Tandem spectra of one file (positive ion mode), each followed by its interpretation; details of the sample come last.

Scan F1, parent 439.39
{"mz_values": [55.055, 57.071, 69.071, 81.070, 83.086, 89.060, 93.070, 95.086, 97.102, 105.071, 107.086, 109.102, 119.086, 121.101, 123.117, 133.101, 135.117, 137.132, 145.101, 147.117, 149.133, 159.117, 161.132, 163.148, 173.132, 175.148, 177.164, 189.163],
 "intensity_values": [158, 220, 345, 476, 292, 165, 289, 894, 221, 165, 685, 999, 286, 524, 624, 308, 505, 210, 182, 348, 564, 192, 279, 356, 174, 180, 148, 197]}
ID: Small ions: 173.132 C13H17+, 163.148 C12H19+, 161.132 C12H17+, 159.117 C12H15+, 149.133 C11H17+, 145.101 C11H13+, 137.132 C10H17+, 119.086 C9H11+, 109.102 C8H13+, 107.086 C8H11+, 105.071 C8H9+, 97.102 C7H13+, 95.086 C7H11+, 93.070 C7H9+, 89.060 C4H9O2+, 83.086 C6H11+, 81.070 C6H9+, 69.071 C5H9+. Possible markers: 89.060 (polyethylene glycol unit). Retention 8.4 min.

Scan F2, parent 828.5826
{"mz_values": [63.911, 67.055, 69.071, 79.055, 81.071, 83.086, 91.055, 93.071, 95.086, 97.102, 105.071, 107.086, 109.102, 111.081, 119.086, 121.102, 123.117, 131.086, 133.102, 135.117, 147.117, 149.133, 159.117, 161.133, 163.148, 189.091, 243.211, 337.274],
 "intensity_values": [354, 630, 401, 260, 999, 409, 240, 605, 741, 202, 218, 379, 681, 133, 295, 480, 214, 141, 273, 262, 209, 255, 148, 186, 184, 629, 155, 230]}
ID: Small ions: 163.148 C12H19+, 161.133 C12H17+, 159.117 C12H15+, 149.133 C11H17+, 131.086 C10H11+, 119.086 C9H11+, 111.081 C7H11O+, 109.102 C8H13+, 107.086 C8H11+, 105.071 C8H9+, 97.102 C7H13+, 95.086 C7H11+, 93.071 C7H9+, 91.055 C7H7+, 81.071 C6H9+, 79.055 C6H7+, 69.071 C5H9+. Possible markers: 91.055 (benzyl or tropylium). Retention 8.4 min.

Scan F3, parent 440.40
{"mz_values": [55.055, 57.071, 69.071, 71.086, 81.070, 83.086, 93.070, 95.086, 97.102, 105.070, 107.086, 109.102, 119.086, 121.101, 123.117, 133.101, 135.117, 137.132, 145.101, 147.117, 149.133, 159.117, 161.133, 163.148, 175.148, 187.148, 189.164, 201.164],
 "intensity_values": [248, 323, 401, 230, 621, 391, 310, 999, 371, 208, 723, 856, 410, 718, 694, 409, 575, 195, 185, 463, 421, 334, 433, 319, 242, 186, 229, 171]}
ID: Small ions: 163.148 C12H19+, 161.133 C12H17+, 159.117 C12H15+, 149.133 C11H17+, 145.101 C11H13+, 137.132 C10H17+, 119.086 C9H11+, 109.102 C8H13+, 107.086 C8H11+, 105.070 C8H9+, 97.102 C7H13+, 95.086 C7H11+, 93.070 C7H9+, 83.086 C6H11+, 81.070 C6H9+, 71.086 C5H11+, 69.071 C5H9+. Retention 8.4 min.

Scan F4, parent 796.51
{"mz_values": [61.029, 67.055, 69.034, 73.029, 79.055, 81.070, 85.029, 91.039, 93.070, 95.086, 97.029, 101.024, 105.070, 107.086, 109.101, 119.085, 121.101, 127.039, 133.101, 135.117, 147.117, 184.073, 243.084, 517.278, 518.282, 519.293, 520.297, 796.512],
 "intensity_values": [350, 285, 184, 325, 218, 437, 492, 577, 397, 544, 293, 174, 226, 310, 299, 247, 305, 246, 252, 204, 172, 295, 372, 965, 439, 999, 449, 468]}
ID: Small ions: 127.039 C6H7O3+, 119.085 C9H11+, 109.101 C8H13+, 107.086 C8H11+, 105.070 C8H9+, 101.024 C4H5O3+, 97.029 C5H5O2+, 95.086 C7H11+, 93.070 C7H9+, 91.039 C3H7O3+, 85.029 C4H5O2+, 81.070 C6H9+, 79.055 C6H7+, 73.029 C3H5O2+, 69.034 C4H5O+, 67.055 C5H7+, 61.029 C2H5O2+. Retention 8.7 min.

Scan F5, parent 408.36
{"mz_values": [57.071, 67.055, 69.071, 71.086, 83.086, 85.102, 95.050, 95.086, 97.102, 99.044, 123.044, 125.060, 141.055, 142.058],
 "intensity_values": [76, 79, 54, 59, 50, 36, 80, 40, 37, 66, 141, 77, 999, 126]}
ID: Small ions: 141.055 C7H9O3+, 125.060 C7H9O2+, 123.044 C7H7O2+, 99.044 C5H7O2+, 95.050 C6H7O+, 83.086 C6H11+, 71.086 C5H11+, 69.071 C5H9+, 67.055 C5H7+. Retention 8.7 min.

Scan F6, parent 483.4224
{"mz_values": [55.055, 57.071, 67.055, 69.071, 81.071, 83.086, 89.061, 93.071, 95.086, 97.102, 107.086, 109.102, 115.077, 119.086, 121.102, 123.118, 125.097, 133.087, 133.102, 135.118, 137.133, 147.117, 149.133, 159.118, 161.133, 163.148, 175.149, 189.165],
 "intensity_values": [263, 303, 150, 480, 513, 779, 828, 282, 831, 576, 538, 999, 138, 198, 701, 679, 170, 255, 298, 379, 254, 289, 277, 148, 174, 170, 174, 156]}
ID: Small ions: 163.148 C12H19+, 161.133 C12H17+, 159.118 C12H15+, 149.133 C11H17+, 137.133 C10H17+, 125.097 C8H13O+, 119.086 C9H11+, 109.102 C8H13+, 107.086 C8H11+, 97.102 C7H13+. Retention 8.8 min.

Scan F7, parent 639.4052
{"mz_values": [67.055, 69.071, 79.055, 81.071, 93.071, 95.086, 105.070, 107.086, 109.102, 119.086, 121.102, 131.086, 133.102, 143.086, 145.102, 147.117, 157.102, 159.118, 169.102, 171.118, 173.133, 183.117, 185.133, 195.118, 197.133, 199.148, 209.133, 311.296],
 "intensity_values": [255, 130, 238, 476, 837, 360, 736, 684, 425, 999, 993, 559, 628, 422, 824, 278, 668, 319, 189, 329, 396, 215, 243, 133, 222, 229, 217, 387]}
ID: Small ions: 173.133 C13H17+, 171.118 C13H15+, 169.102 C13H13+, 159.118 C12H15+, 157.102 C12H13+, 145.102 C11H13+, 143.086 C11H11+, 131.086 C10H11+, 119.086 C9H11+, 109.102 C8H13+, 107.086 C8H11+, 105.070 C8H9+, 95.086 C7H11+, 93.071 C7H9+, 69.071 C5H9+, 67.055 C5H7+. Retention 9.0 min.

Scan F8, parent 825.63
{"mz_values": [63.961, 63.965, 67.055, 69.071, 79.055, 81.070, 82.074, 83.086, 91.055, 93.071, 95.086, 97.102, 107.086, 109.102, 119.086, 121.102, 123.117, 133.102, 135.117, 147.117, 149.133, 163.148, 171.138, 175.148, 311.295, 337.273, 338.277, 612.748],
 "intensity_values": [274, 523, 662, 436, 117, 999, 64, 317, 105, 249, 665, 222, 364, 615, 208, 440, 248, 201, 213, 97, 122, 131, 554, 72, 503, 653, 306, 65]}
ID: Small ions: 171.138 C10H19O2+, 149.133 C11H17+, 119.086 C9H11+, 109.102 C8H13+, 107.086 C8H11+, 97.102 C7H13+, 95.086 C7H11+, 93.071 C7H9+, 91.055 C7H7+, 83.086 C6H11+, 81.070 C6H9+, 67.055 C5H7+. Retention 9.4 min.

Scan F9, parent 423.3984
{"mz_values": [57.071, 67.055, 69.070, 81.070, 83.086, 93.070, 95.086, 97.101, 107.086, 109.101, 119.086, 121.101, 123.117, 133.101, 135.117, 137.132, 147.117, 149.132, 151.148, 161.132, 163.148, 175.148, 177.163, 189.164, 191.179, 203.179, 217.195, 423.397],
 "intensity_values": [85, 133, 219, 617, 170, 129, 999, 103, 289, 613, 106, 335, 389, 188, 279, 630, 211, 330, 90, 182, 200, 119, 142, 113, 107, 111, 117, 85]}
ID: Small ions: 163.148 C12H19+, 161.132 C12H17+, 151.148 C11H19+, 149.132 C11H17+, 137.132 C10H17+, 119.086 C9H11+, 109.101 C8H13+, 107.086 C8H11+, 97.101 C7H13+, 95.086 C7H11+, 93.070 C7H9+, 83.086 C6H11+, 81.070 C6H9+, 69.070 C5H9+, 67.055 C5H7+, 57.071 C4H9+. Retention 9.4 min.

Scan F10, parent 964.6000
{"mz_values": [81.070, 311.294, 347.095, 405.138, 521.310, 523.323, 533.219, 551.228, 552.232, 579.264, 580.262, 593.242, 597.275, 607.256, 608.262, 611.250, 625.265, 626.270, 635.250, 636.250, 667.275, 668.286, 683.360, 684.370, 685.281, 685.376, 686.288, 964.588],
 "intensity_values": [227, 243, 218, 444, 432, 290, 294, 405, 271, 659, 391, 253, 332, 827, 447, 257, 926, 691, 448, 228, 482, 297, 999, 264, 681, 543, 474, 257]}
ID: Small ions: 81.070 C6H9+. Retention 9.5 min.

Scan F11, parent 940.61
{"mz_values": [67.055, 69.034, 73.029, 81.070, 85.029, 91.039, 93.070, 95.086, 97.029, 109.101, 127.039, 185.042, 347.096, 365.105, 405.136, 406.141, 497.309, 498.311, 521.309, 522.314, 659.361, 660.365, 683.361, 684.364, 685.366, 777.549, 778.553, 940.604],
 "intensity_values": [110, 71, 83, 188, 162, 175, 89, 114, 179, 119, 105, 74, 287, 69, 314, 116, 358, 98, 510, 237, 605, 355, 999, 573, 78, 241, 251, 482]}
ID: Small ions: 127.039 C6H7O3+, 109.101 C8H13+, 97.029 C5H5O2+, 95.086 C7H11+, 93.070 C7H9+, 91.039 C3H7O3+, 85.029 C4H5O2+, 81.070 C6H9+, 73.029 C3H5O2+, 69.034 C4H5O+, 67.055 C5H7+. Retention 9.6 min.

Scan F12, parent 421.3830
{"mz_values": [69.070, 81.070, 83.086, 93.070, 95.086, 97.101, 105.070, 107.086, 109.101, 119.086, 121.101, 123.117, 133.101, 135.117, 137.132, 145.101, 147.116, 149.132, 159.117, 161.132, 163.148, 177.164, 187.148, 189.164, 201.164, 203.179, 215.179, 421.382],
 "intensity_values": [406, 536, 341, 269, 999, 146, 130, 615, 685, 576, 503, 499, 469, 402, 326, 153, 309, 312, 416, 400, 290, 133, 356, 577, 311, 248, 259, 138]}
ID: Small ions: 163.148 C12H19+, 161.132 C12H17+, 159.117 C12H15+, 149.132 C11H17+, 145.101 C11H13+, 137.132 C10H17+, 119.086 C9H11+, 109.101 C8H13+, 107.086 C8H11+, 105.070 C8H9+, 97.101 C7H13+, 95.086 C7H11+, 93.070 C7H9+, 83.086 C6H11+, 81.070 C6H9+, 69.070 C5H9+. Retention 9.8 min.

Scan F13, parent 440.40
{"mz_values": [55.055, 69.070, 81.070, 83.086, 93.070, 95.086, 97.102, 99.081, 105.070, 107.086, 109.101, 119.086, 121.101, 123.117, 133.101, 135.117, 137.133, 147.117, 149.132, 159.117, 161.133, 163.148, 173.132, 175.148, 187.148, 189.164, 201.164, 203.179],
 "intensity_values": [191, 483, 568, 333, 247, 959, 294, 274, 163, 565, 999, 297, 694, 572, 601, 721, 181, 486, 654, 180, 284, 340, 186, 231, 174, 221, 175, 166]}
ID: Small ions: 173.132 C13H17+, 163.148 C12H19+, 161.133 C12H17+, 159.117 C12H15+, 149.132 C11H17+, 137.133 C10H17+, 119.086 C9H11+, 109.101 C8H13+, 107.086 C8H11+, 105.070 C8H9+, 99.081 C6H11O+, 97.102 C7H13+, 95.086 C7H11+, 93.070 C7H9+, 83.086 C6H11+, 81.070 C6H9+, 69.070 C5H9+, 55.055 C4H7+. Retention 9.9 min.

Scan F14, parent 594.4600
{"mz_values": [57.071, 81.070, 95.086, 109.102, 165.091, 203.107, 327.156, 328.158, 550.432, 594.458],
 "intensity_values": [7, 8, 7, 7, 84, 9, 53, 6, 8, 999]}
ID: Small ions: 109.102 C8H13+, 95.086 C7H11+, 81.070 C6H9+, 57.071 C4H9+. Retention 10.0 min.

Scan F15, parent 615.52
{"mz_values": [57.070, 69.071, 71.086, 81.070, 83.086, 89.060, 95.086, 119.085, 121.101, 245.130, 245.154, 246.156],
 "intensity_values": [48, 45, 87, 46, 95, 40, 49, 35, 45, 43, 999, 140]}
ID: Small ions: 83.086 C6H11+, 71.086 C5H11+. Retention 10.0 min.

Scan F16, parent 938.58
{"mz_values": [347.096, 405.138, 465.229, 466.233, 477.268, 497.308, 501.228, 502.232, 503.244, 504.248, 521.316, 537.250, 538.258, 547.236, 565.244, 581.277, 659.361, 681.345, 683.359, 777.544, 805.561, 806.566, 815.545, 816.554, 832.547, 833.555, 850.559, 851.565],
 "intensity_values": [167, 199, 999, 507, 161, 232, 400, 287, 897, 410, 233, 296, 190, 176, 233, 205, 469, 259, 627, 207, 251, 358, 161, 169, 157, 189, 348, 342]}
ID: Not annotated. Retention 10.2 min.

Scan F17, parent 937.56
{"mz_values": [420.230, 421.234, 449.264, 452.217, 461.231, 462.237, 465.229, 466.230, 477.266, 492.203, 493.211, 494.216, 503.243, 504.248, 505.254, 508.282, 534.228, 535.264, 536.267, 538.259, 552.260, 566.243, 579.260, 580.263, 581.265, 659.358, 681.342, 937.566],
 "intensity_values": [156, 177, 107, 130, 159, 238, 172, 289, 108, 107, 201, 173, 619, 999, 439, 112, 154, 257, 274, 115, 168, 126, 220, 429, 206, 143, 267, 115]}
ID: No confident match or formula. Retention 10.5 min.

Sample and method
Source: Euphorbiaceae
Acquired on: Q-Exactive Plus
Study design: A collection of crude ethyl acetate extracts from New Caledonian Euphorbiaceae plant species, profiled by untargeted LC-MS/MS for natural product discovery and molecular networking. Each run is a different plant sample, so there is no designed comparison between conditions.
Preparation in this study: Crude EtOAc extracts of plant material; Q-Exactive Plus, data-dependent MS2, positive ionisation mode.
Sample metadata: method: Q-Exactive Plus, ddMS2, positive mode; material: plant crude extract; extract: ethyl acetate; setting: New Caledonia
Dataset: New Caledonian Euphorbiaceae part1
Tags: euphorbiaceae, new-caledonia
